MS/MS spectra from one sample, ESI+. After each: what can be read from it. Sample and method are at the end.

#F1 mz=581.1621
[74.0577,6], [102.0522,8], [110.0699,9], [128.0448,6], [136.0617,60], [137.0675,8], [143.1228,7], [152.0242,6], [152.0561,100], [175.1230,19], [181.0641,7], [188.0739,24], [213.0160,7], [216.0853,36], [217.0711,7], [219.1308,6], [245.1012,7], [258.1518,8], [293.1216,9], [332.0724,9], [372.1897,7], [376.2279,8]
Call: Likely formula C20H25N10O9P ([M+H]+, ion C20H26N10O9P+). A better scan would help confirm this. Observed at 2.3 min.
Peak assignments: 152.0561 = C5H6N5O+ | 136.0617 = C5H6N5+ | 128.0448 = C4H6N3O2+ | 110.0699 = C5H8N3+
Chance of each structure for C20H25N10O9P [M+H]+: Nc1nc2c(ncn2C2CC(O)C(COP(=O)(O)OC3CC(n4cnc5c(N)ncnc54)OC3CO)O2)c(=O)[nH]1 (0.22) | Nc1nc2c(ncn2C2CC(OP(=O)(O)OCC3OC(n4cnc5c(N)ncnc54)CC3O)C(CO)O2)c(=O)[nH]1 (0.05) | Nc1ncc2ncn(C3CC(OP(=O)(O)OCC4OC(n5cnc6c(=O)[nH]c(N)nc65)CC4O)C(CO)O3)c2n1 (0.05) | Nc1nc2c(ncn2C2OC(CO)CC2OP(=O)(O)OCC2OC(n3cnc4c(N)ncnc43)CC2O)c(=O)[nH]1 (0.03) | Nc1nc2c(ncn2C2CC(O)C(COP(=O)(O)OCC3OC(n4cnc5c(N)ncnc54)CC3O)O2)c(=O)[nH]1 (0.03) | other (0.62)

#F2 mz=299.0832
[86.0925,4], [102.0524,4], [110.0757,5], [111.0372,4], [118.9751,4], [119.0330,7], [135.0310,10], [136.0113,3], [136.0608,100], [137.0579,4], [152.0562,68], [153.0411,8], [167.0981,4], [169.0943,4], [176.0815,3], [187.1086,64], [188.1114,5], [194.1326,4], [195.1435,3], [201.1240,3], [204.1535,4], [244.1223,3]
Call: Formula candidates: C10H16N2NaO7+ (65% of fragment height). Observed at 2.4 min.

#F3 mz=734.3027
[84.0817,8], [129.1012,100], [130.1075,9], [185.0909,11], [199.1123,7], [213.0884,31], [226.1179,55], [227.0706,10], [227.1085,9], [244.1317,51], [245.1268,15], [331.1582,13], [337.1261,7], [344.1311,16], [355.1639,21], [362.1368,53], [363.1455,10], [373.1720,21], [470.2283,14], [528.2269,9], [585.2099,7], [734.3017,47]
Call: Likely formula C29H47N7O13S ([M+H]+, ion C29H48N7O13S+). Observed at 2.8 min.
Peak assignments: 734.3017 = precursor | 245.1268 = C14H17N2O2+ | 226.1179 = C10H16N3O3+ | 199.1123 = C14H15O+ | 185.0909 = C8H13N2O3+ | 129.1012 = C6H13N2O+

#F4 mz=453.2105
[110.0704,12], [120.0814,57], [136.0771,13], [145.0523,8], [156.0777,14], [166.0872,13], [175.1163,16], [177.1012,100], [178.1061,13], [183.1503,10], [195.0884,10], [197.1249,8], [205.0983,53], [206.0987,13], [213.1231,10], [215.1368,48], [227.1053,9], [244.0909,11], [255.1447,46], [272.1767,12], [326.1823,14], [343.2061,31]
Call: Best ion formula, uncertain: C24H29N4O5+. A better scan would help confirm this. Observed at 2.9 min.
Peak assignments: 255.1447 = C11H19N4O3+ | 244.0909 = C9H14N3O5+ | 227.1053 = C15H15O2+ | 213.1231 = C10H17N2O3+ | 197.1249 = C5H17N4O4+ | 177.1012 = C10H13N2O+ | 120.0814 = C8H10N+ | 110.0704 = C5H8N3+

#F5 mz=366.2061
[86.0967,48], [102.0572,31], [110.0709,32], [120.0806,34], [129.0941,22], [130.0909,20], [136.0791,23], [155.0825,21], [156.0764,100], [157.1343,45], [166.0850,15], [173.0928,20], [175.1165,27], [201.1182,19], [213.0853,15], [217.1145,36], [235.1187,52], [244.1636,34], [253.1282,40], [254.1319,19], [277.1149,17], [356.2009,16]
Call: Small ions: 120.0806 C8H10N+, 86.0967 C5H12N+. Possible markers: 120.0806 (phenylalanine immonium), 86.0967 (leucine or isoleucine immonium). Observed at 3.4 min.

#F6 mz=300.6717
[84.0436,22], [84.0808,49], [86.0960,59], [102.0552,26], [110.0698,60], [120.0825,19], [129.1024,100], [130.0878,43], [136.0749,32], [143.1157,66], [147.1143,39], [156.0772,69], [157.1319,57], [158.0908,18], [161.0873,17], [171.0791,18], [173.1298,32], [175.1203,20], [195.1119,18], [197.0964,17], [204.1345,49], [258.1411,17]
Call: Small ions: 86.0960 C5H12N+, 84.0808 C5H10N+, 84.0436 C4H6NO+. Possible markers: 86.0960 (leucine or isoleucine immonium), 84.0808 (lysine or pipecolate immonium), 84.0436 (glutamate or glutamine fragment). Observed at 3.5 min.

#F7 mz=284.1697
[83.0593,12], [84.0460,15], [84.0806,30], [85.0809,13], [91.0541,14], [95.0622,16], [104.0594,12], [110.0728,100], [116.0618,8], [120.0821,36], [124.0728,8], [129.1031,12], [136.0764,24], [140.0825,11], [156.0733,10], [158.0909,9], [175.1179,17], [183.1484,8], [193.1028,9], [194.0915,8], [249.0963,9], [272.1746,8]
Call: Small ions: 136.0764 C8H10NO+, 91.0541 C7H7+, 84.0806 C5H10N+. Possible markers: 136.0764 (tyrosine immonium), 84.0806 (lysine or pipecolate immonium). Observed at 3.5 min.

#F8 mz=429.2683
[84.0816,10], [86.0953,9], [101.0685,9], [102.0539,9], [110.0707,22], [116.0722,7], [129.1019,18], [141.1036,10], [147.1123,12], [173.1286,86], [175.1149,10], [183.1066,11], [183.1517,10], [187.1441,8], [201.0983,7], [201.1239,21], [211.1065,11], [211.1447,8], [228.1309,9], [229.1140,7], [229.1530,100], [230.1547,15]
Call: Likely formula C20H36N4O6 ([M+H]+, ion C20H37N4O6+). Observed at 3.6 min.
Peak assignments: 229.1530 = C11H21N2O3+ | 229.1140 = C5H17N4O6+ | 211.1447 = C11H19N2O2+ | 211.1065 = C10H15N2O3+ | 201.1239 = C9H17N2O3+ | 201.0983 = C7H13N4O3+ | 187.1441 = C9H19N2O2+ | 173.1286 = C8H17N2O2+ | 147.1123 = C6H15N2O2+ | 129.1019 = C6H13N2O+ | 110.0707 = C5H8N3+ | 102.0539 = C4H8NO2+ | 86.0953 = C5H12N+ | 84.0816 = C5H10N+
Chance of each structure for C20H36N4O6 [M+H]+: CCC(C)C(NC(=O)C1CCCN1C(=O)C(NC(=O)C(N)C(C)O)C(C)C)C(=O)O (in silico) (0.07) | CC(C)CC(NC(=O)C1CCCN1C(=O)C(NC(=O)C(N)C(C)O)C(C)C)C(=O)O (in silico) (0.03) | other (0.90)

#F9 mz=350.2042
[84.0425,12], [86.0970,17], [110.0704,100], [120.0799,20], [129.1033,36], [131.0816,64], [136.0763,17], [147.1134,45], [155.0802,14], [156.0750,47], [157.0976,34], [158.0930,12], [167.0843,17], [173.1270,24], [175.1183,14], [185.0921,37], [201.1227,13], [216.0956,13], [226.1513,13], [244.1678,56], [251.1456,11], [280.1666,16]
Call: Likely formula C18H27N3O4 ([M+H]+, ion C18H28N3O4+). A better scan would help confirm this. Observed at 3.6 min.
Peak assignments: 244.1678 = C16H22NO+ | 201.1227 = C9H17N2O3+ | 185.0921 = C8H13N2O3+ | 173.1270 = C8H17N2O2+ | 167.0843 = C13H11+ | 157.0976 = C7H13N2O2+ | 155.0802 = C7H11N2O2+ | 147.1134 = C6H15N2O2+ | 136.0763 = C8H10NO+ | 131.0816 = C5H11N2O2+ | 120.0799 = C8H10N+ | 110.0704 = C5H8N3+ | 86.0970 = C5H12N+

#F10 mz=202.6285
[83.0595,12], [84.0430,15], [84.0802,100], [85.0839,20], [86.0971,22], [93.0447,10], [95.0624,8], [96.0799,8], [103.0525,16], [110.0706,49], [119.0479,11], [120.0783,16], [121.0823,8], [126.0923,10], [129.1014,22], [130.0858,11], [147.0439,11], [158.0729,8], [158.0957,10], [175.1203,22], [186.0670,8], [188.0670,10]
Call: No confident match or formula. Observed at 3.6 min.

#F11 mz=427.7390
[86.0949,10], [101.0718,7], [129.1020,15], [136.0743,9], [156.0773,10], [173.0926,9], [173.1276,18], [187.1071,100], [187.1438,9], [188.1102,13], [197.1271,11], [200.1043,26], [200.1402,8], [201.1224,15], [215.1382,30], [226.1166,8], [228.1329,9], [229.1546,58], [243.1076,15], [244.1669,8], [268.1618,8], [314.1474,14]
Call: Small ions: 101.0718 C4H9N2O+. Observed at 3.7 min.

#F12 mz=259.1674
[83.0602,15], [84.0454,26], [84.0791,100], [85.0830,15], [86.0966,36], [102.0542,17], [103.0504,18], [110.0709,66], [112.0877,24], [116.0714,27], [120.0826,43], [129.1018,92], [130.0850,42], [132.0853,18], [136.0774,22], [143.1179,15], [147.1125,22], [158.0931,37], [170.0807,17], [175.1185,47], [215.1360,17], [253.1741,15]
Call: Small ions: 116.0714 C5H10NO2+, 86.0966 C5H12N+, 83.0602 C4H7N2+. Possible markers: 86.0966 (leucine or isoleucine immonium). Observed at 3.8 min.

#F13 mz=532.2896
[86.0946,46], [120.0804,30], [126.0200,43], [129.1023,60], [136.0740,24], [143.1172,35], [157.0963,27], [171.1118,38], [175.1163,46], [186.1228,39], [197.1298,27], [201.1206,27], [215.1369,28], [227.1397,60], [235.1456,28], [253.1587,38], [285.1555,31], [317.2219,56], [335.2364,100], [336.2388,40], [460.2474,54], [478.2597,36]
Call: The ion is C26H46NO8S+. A better scan would help confirm this. Observed at 3.8 min.

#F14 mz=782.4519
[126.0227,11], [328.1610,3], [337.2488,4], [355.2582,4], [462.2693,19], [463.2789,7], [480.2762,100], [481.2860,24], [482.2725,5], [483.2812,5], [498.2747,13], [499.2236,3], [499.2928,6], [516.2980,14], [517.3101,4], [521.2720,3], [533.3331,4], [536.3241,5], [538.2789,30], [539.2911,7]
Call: Best ion formula, uncertain: C41H68NO11S+. A better scan would help confirm this. Observed at 4.1 min.
Peak assignments: 516.2980 = C26H46NO7S+ | 499.2928 = C23H47O9S+ | 498.2747 = C22H44NO9S+ | 482.2725 = C25H40NO8+ | 126.0227 = C2H8NO3S+
Chance of each structure for C41H67NO11S [M+H]+: CC(CCC(=O)NCCS(=O)(=O)O)C1CCC2C3C(OC4OC5OC6(C)CCC7C(C)CCC(C4C)C57OO6)CC4CC(O)CCC4(C)C3CC(O)C12C (0.09) | CC(CCC(=O)NCCS(=O)(=O)O)C1CCC2C3C(O)CC4CC(OC5OC6OC7(C)CCC8C(C)CCC(C5C)C68OO7)CCC4(C)C3CC(O)C12C (0.09) | CC(CCC(=O)NCCS(=O)(=O)O)C1CCC2C3C(O)C(O)C4CC(OC5OC6OC7(C)CCC8C(C)CCC(C5C)C68OO7)CCC4(C)C3CCC12C (0.07) | other (0.75)

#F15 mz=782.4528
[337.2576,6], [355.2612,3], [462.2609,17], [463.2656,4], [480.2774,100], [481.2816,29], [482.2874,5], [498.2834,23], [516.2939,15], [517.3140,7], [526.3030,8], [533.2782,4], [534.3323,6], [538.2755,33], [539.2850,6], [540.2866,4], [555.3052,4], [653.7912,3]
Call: Best ion formula, uncertain: C41H68NO11S+. A better scan would help confirm this. Observed at 4.1 min.
Peak assignments: 533.2782 = C26H45O9S+ | 517.3140 = C30H45O7+ | 498.2834 = C29H40NO6+ | 337.2576 = C17H37O6+
Chance of each structure for C41H67NO11S [M+H]+: CC(CCC(=O)NCCS(=O)(=O)O)C1CCC2C3C(OC4OC5OC6(C)CCC7C(C)CCC(C4C)C57OO6)CC4CC(O)CCC4(C)C3CC(O)C12C (0.09) | CC(CCC(=O)NCCS(=O)(=O)O)C1CCC2C3C(O)CC4CC(OC5OC6OC7(C)CCC8C(C)CCC(C5C)C68OO7)CCC4(C)C3CC(O)C12C (0.09) | CC(CCC(=O)NCCS(=O)(=O)O)C1CCC2C3C(O)C(O)C4CC(OC5OC6OC7(C)CCC8C(C)CCC(C5C)C68OO7)CCC4(C)C3CCC12C (0.07) | other (0.75)

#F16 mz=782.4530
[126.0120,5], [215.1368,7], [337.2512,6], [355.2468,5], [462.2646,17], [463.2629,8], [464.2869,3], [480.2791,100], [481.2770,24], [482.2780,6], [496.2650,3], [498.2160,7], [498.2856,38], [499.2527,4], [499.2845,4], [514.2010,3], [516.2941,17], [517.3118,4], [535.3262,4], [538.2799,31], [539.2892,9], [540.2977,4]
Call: Best ion formula, uncertain: C41H68NO11S+. A better scan would help confirm this. Observed at 4.2 min.
Peak assignments: 539.2892 = C25H47O10S+ | 538.2799 = C28H44NO7S+ | 498.2160 = C24H36NO8S+ | 481.2770 = C26H41O8+ | 462.2646 = C26H40NO4S+ | 337.2512 = C24H33O+
Chance of each structure for C41H67NO11S [M+H]+: CC(CCC(=O)NCCS(=O)(=O)O)C1CCC2C3C(OC4OC5OC6(C)CCC7C(C)CCC(C4C)C57OO6)CC4CC(O)CCC4(C)C3CC(O)C12C (0.10) | CC(CCC(=O)NCCS(=O)(=O)O)C1CCC2C3C(O)CC4CC(OC5OC6OC7(C)CCC8C(C)CCC(C5C)C68OO7)CCC4(C)C3CC(O)C12C (0.10) | CC(CCC(=O)NCCS(=O)(=O)O)C1CCC2C3C(O)C(O)C4CC(OC5OC6OC7(C)CCC8C(C)CCC(C5C)C68OO7)CCC4(C)C3CCC12C (0.08) | other (0.72)

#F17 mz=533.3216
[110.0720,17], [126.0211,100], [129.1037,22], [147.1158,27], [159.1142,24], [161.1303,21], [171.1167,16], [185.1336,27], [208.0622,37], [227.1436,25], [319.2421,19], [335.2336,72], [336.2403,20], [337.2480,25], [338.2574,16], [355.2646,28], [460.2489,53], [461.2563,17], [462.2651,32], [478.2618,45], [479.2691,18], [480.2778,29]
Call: Likely formula C26H45NO7S ([M+NH4]+, ion C26H49N2O7S+). A better scan would help confirm this. Observed at 4.2 min.
Peak assignments: 480.2778 = C26H42NO5S+ loss of 2 H2O + NH3 | 479.2691 = C26H41NO5S+• | 462.2651 = C26H40NO4S+ loss of H9NO3 | 461.2563 = C23H41O7S+ loss of C3H8N2 | 460.2489 = C23H40O7S+• | 337.2480 = C19H33N2O3+ | 336.2403 = C19H32N2O3+• | 227.1436 = C16H19O+ | 208.0622 = C7H14NO4S+ | 171.1167 = C13H15+ | 147.1158 = C11H15+ | 126.0211 = C2H8NO3S+
Chance of each structure for C26H45NO7S [M+NH4]+: taurohyocholic acid, CC(CCC(=O)NCCS(=O)(=O)O)C1CCC2C3C(O)C(O)C4CC(O)CCC4(C)C3CCC12C (0.24) | CC(CCC(=O)NCCS(=O)(=O)O)C1CCC2C3(O)CCC4CC(O)CCC4(C)C3CC(O)C12C (0.05) | CC(CCC(=O)NCCS(=O)(=O)O)C1CCC2(O)C3C(O)CC4CC(O)CCC4(C)C3CCC12C (0.04) | other (0.67)

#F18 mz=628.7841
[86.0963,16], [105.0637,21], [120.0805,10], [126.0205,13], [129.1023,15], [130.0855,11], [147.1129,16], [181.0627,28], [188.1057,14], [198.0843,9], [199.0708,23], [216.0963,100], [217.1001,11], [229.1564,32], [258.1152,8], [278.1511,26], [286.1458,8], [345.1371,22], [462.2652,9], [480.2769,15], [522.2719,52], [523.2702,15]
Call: Small ions: 120.0805 C8H10N+, 86.0963 C5H12N+. Possible markers: 86.0963 (leucine or isoleucine immonium). Observed at 4.2 min.

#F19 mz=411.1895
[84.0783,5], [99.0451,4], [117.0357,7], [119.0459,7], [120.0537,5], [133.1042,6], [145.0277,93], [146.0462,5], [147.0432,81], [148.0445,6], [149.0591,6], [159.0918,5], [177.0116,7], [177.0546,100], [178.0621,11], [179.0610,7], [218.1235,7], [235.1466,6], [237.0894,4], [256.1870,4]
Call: [M+H]+ of C23H26N2O5, probably COc1cc(C=CC(=O)NCCCCNC(=O)C=Cc2ccc(O)cc2)ccc1O. Class: Cinnamic acids and derivatives. Observed at 4.3 min.
Peak assignments: 237.0894 = C16H13O2+ | 235.1466 = C18H19+ | 178.0621 = C10H10O3+• | 177.0546 = C10H9O3+ feruloyl acylium | 159.0918 = C10H11N2+ | 149.0591 = C9H9O2+ | 147.0432 = C9H7O2+ coumaroyl acylium | 145.0277 = C9H5O2+ | 119.0459 = C3H7N2O3+
Chance of each structure for C23H26N2O5 [M+H]+: COc1cc(C=CC(=O)NCCCCNC(=O)C=Cc2ccc(O)cc2)ccc1O (0.78) | other (0.22)

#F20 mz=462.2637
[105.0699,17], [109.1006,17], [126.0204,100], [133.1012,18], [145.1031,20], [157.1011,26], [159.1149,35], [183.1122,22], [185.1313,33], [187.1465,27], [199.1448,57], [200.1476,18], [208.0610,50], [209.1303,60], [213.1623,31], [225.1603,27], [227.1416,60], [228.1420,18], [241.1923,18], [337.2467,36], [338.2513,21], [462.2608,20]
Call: Best ion formula, uncertain: C26H40NO4S+. Observed at 4.6 min.

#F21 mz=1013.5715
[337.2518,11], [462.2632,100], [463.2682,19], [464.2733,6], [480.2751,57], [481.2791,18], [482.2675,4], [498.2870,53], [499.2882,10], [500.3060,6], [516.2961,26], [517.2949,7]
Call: Best ion formula, uncertain: C52H89N2O13S2+. This ion alone may not settle the call. Observed at 4.6 min.
Peak assignments: 482.2675 = C32H36NO3+

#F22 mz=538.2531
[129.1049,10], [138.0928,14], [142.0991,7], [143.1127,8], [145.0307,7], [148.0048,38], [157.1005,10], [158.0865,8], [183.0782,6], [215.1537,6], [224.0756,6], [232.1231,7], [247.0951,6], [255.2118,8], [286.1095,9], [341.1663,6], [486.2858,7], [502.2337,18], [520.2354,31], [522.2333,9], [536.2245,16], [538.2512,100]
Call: Precursor loses 2 H2O to 502.2337. Small ions: 157.1005 C12H13+. Observed at 5.0 min.

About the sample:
Species: Mus musculus
Instrument: maXis
Background: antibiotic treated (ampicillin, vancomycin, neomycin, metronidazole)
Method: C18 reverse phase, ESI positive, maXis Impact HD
Health: healthy
Extract: methanol-water (7:3)
Material: jejunum
Treatment: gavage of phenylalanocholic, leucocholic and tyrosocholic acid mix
Study: Antibiotic Mice All Tissue
MassIVE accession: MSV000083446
